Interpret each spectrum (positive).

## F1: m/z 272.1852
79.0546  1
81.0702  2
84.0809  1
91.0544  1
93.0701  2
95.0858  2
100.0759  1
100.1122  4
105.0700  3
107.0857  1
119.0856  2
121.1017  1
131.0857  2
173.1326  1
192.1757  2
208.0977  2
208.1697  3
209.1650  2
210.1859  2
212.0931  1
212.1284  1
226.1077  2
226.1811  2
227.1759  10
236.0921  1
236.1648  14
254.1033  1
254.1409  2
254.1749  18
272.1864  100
The ion is C14H26NO4+. This scan alone may not settle the call. Estimated probability 0.92. tR 2.8 min.
Assigned peaks: 79.0546 C6H7+; 81.0702 C6H9+; 84.0809 C5H10N+; 91.0544 C7H7+; 93.0701 C7H9+; 95.0858 C7H11+; 100.0759 C5H10NO+; 100.1122 C6H14N+; 105.0700 C8H9+; 107.0857 C8H11+; 119.0856 C9H11+; 121.1017 C9H13+; 131.0857 C10H11+; 173.1326 C13H17+ (CH9NO4 lost); 192.1757 C13H22N+ (CH4O4 lost); 208.1697 C13H22NO+ (CH2O2 + H2O lost); 210.1859 C13H24NO+ (CH2O3 lost); 212.1284 C11H18NO3+ (C3H8O lost); 226.1811 C13H24NO2+ (CH2O2 lost); 236.1648 C14H22NO2+ (2 H2O lost); 254.1749 C14H24NO3+ (H2O lost); 272.1864 C14H26NO4+ (precursor)

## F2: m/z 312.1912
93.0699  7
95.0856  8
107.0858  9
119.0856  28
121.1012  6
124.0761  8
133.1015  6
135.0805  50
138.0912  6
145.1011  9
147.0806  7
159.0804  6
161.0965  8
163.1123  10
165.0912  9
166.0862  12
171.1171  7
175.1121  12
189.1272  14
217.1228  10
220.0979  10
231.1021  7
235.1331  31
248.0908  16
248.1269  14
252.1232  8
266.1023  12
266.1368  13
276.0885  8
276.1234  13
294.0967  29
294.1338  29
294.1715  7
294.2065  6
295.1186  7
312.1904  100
Fragments with one fitting formula: 163.1123 C11H15O+, 138.0912 C8H12NO+, 135.0805 C9H11O+, 133.1015 C10H13+, 124.0761 C7H10NO+, 121.1012 C9H13+, 119.0856 C9H11+, 107.0858 C8H11+, 95.0856 C7H11+, 93.0699 C7H9+. No confident formula. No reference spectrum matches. tR 3.7 min.

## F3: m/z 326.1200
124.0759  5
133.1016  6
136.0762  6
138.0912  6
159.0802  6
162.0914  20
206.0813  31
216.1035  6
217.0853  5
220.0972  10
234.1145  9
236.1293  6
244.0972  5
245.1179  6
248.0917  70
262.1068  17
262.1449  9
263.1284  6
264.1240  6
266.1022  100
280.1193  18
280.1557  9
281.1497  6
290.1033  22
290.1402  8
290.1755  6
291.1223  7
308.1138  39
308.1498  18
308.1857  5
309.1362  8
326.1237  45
Fragments with one fitting formula: 138.0912 C8H12NO+, 136.0762 C8H10NO+, 133.1016 C10H13+, 124.0759 C7H10NO+. No confident formula. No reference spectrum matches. tR 3.9 min.

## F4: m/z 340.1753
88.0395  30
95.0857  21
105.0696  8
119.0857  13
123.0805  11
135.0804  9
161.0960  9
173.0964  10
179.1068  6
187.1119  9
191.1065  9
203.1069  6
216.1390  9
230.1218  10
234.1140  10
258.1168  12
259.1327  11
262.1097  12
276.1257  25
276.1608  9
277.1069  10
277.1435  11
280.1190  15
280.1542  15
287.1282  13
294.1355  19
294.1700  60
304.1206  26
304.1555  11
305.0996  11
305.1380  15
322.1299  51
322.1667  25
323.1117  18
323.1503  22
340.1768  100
Ion C17H26NO6+, likely [M+H]+ of C17H25NO6; structure open. Estimated probability 0.82. tR 4.5 min.
Assigned peaks: 88.0395 C3H6NO2+; 95.0857 C7H11+; 105.0696 C8H9+; 119.0857 C9H11+; 123.0805 C8H11O+; 135.0804 C9H11O+; 161.0960 C11H13O+; 173.0964 C12H13O+; 179.1068 C11H15O2+; 187.1119 C13H15O+; 191.1065 C12H15O2+; 203.1069 C13H15O2+; 216.1390 C14H18NO+; 259.1327 C16H19O3+ (CH7NO3 lost); 276.1608 C16H22NO3+ (CH2O2 + H2O lost); 277.1069 C15H17O5+ (C2H9NO lost); 277.1435 C16H21O4+ (CH5NO2 lost); 280.1190 C14H18NO5+ (C3H8O lost); 280.1542 C15H22NO4+ (C2H4O2 lost); 287.1282 C17H19O4+ (2 H2O + NH3 lost); 294.1700 C16H24NO4+ (CH2O2 lost); 304.1555 C17H22NO4+ (2 H2O lost); 305.1380 C17H21O5+ (H2O + NH3 lost); 323.1503 C17H23O6+ (NH3 lost); 340.1768 C17H26NO6+ (precursor)

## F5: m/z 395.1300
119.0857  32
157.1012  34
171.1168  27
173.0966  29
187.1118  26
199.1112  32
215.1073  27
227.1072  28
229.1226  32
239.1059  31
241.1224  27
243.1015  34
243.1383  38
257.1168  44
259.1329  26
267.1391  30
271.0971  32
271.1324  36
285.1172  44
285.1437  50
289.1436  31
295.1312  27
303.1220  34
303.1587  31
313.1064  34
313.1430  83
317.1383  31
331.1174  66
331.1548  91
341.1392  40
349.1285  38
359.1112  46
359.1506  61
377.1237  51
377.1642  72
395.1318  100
Fragments with one fitting formula: 171.1168 C13H15+, 157.1012 C12H13+, 119.0857 C9H11+. No confident formula. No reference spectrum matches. tR 4.7 min.

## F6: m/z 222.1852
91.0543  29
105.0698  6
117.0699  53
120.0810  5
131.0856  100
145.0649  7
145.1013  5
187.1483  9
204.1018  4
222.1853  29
The ion is C14H24NO+. tR 4.7 min.

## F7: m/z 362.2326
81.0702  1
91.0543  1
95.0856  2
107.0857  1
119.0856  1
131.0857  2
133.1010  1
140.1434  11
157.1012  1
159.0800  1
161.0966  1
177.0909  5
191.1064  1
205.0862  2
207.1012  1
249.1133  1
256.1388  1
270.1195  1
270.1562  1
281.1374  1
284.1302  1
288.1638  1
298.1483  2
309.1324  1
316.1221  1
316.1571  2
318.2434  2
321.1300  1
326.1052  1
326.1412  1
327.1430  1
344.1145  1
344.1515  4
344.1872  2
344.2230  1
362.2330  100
Ion C21H32NO4+, likely [M+H]+ of C21H31NO4; structure open. Estimated probability 0.79. tR 5.3 min.
Assigned peaks: 81.0702 C6H9+; 91.0543 C7H7+; 95.0856 C7H11+; 107.0857 C8H11+; 119.0856 C9H11+; 131.0857 C10H11+; 133.1010 C10H13+; 140.1434 C9H18N+; 157.1012 C12H13+; 159.0800 C11H11O+; 161.0966 C11H13O+; 177.0909 C11H13O2+; 191.1064 C12H15O2+; 205.0862 C12H13O3+; 207.1012 C12H15O3+; 249.1133 C14H17O4+; 318.2434 C20H32NO2+ (CO2 lost); 344.2230 C21H30NO3+ (H2O lost); 362.2330 C21H32NO4+ (precursor)

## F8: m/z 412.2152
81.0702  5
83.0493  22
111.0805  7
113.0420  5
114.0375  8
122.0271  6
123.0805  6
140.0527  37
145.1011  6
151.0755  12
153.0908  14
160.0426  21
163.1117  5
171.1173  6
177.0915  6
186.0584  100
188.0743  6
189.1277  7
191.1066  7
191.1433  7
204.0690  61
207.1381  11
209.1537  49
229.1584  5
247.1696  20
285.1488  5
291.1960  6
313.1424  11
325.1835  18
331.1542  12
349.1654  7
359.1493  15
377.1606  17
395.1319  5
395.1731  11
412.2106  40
Formula candidates: C21H34NO5S+ (score 0.57, explains 80%). The first would be C21H33NO5S as [M+H]+. Under C21H34NO5S+: peaks explained: 325.1835 C18H29O3S+, 291.1960 C18H27O3+, 285.1488 C18H21O3+, 247.1696 C16H23O2+, 229.1584 C16H21O+, 209.1537 C13H21O2+, 207.1381 C13H19O2+, 204.0690 C8H14NO3S+, 191.1433 C13H19O+, 191.1066 C12H15O2+, 189.1277 C13H17O+, 188.0743 C8H14NO2S+, 186.0584 C8H12NO2S+, 177.0915 C11H13O2+, 171.1173 C13H15+, 163.1117 C11H15O+, 160.0426 C6H10NO2S+, 153.0908 C9H13O2+, 151.0755 C9H11O2+, 140.0527 C7H10NS+, 123.0805 C8H11O+, 122.0271 C3H8NO2S+, 114.0375 C5H8NS+, 113.0420 C6H9S+, 111.0805 C7H11O+, 83.0493 C5H7O+, 81.0702 C6H9+. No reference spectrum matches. tR 5.3 min.

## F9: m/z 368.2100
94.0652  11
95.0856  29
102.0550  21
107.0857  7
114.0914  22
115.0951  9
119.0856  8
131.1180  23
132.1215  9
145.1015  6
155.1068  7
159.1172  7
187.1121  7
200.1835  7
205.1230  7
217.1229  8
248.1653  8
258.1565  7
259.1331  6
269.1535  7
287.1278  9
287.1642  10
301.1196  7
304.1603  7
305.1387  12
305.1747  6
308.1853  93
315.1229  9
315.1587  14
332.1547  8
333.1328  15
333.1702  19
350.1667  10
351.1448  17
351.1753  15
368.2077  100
Fragments with one fitting formula: 159.1172 C12H15+, 155.1068 C9H15O2+, 131.1180 C6H15N2O+, 119.0856 C9H11+, 114.0914 C6H12NO+, 107.0857 C8H11+, 102.0550 C4H8NO2+, 95.0856 C7H11+, 94.0652 C6H8N+. No confident formula. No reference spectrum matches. tR 5.8 min.

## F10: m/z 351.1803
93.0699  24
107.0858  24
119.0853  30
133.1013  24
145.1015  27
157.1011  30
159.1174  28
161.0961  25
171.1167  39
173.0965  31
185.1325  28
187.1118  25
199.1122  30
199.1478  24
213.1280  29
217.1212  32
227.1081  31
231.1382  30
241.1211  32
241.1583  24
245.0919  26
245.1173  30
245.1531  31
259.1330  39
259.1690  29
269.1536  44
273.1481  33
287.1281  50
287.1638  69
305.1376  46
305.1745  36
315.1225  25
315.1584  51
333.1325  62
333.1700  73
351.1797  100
Ion C19H27O6+, likely [M+H]+ of C19H26O6; structure open. Estimated probability 0.88. tR 6.0 min.
Assigned peaks: 93.0699 C7H9+; 107.0858 C8H11+; 119.0853 C9H11+; 133.1013 C10H13+; 157.1011 C12H13+; 159.1174 C12H15+; 161.0961 C11H13O+; 171.1167 C13H15+; 173.0965 C12H13O+; 185.1325 C14H17+; 187.1118 C13H15O+; 199.1122 C14H15O+; 199.1478 C15H19+; 213.1280 C15H17O+; 231.1382 C15H19O2+; 241.1583 C17H21O+; 245.1173 C15H17O3+; 245.1531 C16H21O2+; 259.1330 C16H19O3+ (C3H8O3 lost); 259.1690 C17H23O2+ (C2H4O4 lost); 269.1536 C18H21O2+ (CH6O4 lost); 273.1481 C17H21O3+ (C2H6O3 lost); 287.1281 C17H19O4+ (C2H8O2 lost); 287.1638 C18H23O3+ (CH2O2 + H2O lost); 305.1376 C17H21O5+ (C2H6O lost); 305.1745 C18H25O4+ (CH2O2 lost); 315.1584 C19H23O4+ (2 H2O lost); 333.1700 C19H25O5+ (H2O lost); 351.1797 C19H27O6+ (precursor)

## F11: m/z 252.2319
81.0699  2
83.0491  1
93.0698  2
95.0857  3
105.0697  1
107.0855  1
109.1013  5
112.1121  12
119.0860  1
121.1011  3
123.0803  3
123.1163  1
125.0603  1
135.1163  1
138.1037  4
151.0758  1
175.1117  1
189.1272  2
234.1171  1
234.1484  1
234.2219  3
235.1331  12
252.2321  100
Ion C16H30NO+, likely [M+H]+ of C16H29NO; structure open. Estimated probability 0.75. tR 6.1 min.
Assigned peaks: 81.0699 C6H9+; 83.0491 C5H7O+; 93.0698 C7H9+; 95.0857 C7H11+; 105.0697 C8H9+; 107.0855 C8H11+; 109.1013 C8H13+; 112.1121 C7H14N+; 119.0860 C9H11+; 121.1011 C9H13+; 123.0803 C8H11O+; 123.1163 C9H15+; 135.1163 C10H15+; 234.2219 C16H28N+ (H2O lost); 252.2321 C16H30NO+ (precursor)

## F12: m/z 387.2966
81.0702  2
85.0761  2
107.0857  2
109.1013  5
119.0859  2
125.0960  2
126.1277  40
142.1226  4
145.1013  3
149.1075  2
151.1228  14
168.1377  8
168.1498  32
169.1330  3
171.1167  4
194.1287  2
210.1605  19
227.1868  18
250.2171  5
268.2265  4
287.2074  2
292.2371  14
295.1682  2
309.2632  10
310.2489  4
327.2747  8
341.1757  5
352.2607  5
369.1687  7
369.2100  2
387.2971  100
Mass differences fit H2O + NH3 to 352.2607, C2H4O2 to 327.2747. Fragments with one fitting formula: 171.1167 C13H15+, 168.1498 C9H18N3+, 151.1228 C9H15N2+, 149.1075 C9H13N2+, 142.1226 C8H16NO+, 126.1277 C8H16N+, 109.1013 C8H13+. Formula candidates: C19H39N4O4+ (score 0.26, explains 80%). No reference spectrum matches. tR 6.7 min.

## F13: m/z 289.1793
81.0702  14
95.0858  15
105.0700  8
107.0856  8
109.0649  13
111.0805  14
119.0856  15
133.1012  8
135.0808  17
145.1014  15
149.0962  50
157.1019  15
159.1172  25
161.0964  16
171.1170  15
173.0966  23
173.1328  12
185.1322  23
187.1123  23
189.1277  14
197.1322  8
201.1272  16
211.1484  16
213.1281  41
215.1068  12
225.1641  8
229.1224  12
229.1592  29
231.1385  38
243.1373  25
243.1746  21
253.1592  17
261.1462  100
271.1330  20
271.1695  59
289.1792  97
The ion is C18H25O3+. Estimated probability 1.00. tR 7.5 min.
Assigned peaks: 81.0702 C6H9+; 95.0858 C7H11+; 105.0700 C8H9+; 107.0856 C8H11+; 109.0649 C7H9O+; 111.0805 C7H11O+; 119.0856 C9H11+; 133.1012 C10H13+; 135.0808 C9H11O+; 149.0962 C10H13O+; 157.1019 C12H13+; 159.1172 C12H15+; 161.0964 C11H13O+; 171.1170 C13H15+; 173.0966 C12H13O+; 173.1328 C13H17+; 185.1322 C14H17+; 187.1123 C13H15O+; 189.1277 C13H17O+; 197.1322 C15H17+ (C3H8O3 lost); 201.1272 C14H17O+ (C4H8O2 lost); 211.1484 C16H19+ (C2H6O3 lost); 213.1281 C15H17O+ (C3H8O2 lost); 215.1068 C14H15O2+ (C4H10O lost); 225.1641 C17H21+ (CH2O2 + H2O lost); 229.1224 C15H17O2+ (C3H8O lost); 229.1592 C16H21O+ (C2H4O2 lost); 231.1385 C15H19O2+ (C3H6O lost); 243.1373 C16H19O2+ (C2H6O lost); 243.1746 C17H23O+ (CH2O2 lost); 253.1592 C18H21O+ (2 H2O lost); 271.1695 C18H23O2+ (H2O lost); 289.1792 C18H25O3+ (precursor)

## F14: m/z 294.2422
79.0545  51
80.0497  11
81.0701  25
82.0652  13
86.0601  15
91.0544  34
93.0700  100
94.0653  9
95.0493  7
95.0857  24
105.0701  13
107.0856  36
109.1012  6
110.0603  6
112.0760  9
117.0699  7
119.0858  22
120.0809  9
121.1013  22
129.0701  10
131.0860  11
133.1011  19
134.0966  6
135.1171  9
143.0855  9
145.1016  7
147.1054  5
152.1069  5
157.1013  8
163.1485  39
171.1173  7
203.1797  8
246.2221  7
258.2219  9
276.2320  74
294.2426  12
Tentatively the lipid SPB 18:4;O2 (C18H31NO2, [M+H]+). Estimated probability 0.70. tR 9.2 min.
Assigned peaks: 79.0545 C6H7+; 80.0497 C5H6N+; 81.0701 C6H9+; 82.0652 C5H8N+; 86.0601 C4H8NO+; 91.0544 C7H7+; 93.0700 C7H9+; 94.0653 C6H8N+; 95.0493 C6H7O+; 95.0857 C7H11+; 105.0701 C8H9+; 107.0856 C8H11+; 109.1012 C8H13+; 110.0603 C6H8NO+; 112.0760 C6H10NO+; 117.0699 C9H9+; 119.0858 C9H11+; 120.0809 C8H10N+; 121.1013 C9H13+; 129.0701 C10H9+; 131.0860 C10H11+; 133.1011 C10H13+; 134.0966 C9H12N+; 135.1171 C10H15+; 143.0855 C11H11+; 152.1069 C9H14NO+; 157.1013 C12H13+; 163.1485 C12H19+; 203.1797 C15H23+ (C3H9NO2 lost); 246.2221 C17H28N+ (CH4O2 lost); 258.2219 C18H28N+ (2 H2O lost); 276.2320 C18H30NO+ (H2O lost); 294.2426 C18H32NO2+ (precursor)

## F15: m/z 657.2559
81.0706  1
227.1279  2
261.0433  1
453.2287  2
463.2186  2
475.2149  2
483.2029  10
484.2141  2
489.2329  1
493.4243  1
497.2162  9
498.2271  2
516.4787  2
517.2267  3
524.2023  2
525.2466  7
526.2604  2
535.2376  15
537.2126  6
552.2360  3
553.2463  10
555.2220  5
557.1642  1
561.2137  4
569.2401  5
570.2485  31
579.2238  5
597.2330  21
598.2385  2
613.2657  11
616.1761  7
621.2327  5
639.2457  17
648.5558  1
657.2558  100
Mass differences fit H2O to 639.2457, CO2 to 613.2657. Formula candidates: C34H41O13+ (score 0.78, explains 87%). The first would be C34H40O13 as [M+H]+. Under C34H41O13+: peaks explained: 639.2457 C34H39O12+, 621.2327 C34H37O11+, 613.2657 C33H41O11+, 597.2330 C32H37O11+, 579.2238 C32H35O10+, 569.2401 C31H37O10+, 561.2137 C32H33O9+, 557.1642 C28H29O12+, 555.2220 C30H35O10+, 537.2126 C30H33O9+, 525.2466 C30H37O8+, 497.2162 C28H33O8+, 483.2029 C27H31O8+, 453.2287 C27H33O6+, 227.1279 C12H19O4+, 81.0706 C6H9+. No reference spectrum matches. tR 9.6 min.

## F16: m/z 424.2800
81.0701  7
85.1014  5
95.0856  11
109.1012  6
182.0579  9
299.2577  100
Fragments with one fitting formula: 109.1012 C8H13+, 95.0856 C7H11+, 85.1014 C6H13+, 81.0701 C6H9+. No confident formula. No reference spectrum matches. tR 9.7 min.

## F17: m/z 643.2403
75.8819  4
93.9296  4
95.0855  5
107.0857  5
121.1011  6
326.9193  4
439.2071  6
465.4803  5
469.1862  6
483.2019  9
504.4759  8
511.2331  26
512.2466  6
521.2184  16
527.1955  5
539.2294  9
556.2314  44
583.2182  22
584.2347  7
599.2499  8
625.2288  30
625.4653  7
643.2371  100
Ion formula probably C34H35N4O9+. Estimated probability 0.71. tR 10.2 min.
Assigned peaks: 95.0855 C7H11+; 107.0857 C8H11+; 121.1011 C9H13+; 527.1955 C31H29NO7+•; 583.2182 C32H31N4O7+ (C2H4O2 lost); 599.2499 C33H35N4O7+ (CO2 lost); 625.2288 C34H33N4O8+ (H2O lost); 643.2371 C34H35N4O9+ (precursor)

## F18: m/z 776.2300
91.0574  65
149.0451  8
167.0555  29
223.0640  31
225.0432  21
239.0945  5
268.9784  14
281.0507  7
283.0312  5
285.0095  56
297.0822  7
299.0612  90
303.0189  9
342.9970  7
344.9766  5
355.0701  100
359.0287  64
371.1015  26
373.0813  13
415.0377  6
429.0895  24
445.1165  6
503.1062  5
Reads as siloxane background ion. Estimated probability 0.95. tR 12.8 min.

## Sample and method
Source given for the study: environmental samples
Acquired on: Q Exactive
Preparation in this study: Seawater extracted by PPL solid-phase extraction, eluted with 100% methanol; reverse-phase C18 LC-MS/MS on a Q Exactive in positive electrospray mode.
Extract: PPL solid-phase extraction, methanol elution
Latitude and longitude as deposited: 34.85 N, 121.57 W
Material: seawater dissolved organic matter
Method: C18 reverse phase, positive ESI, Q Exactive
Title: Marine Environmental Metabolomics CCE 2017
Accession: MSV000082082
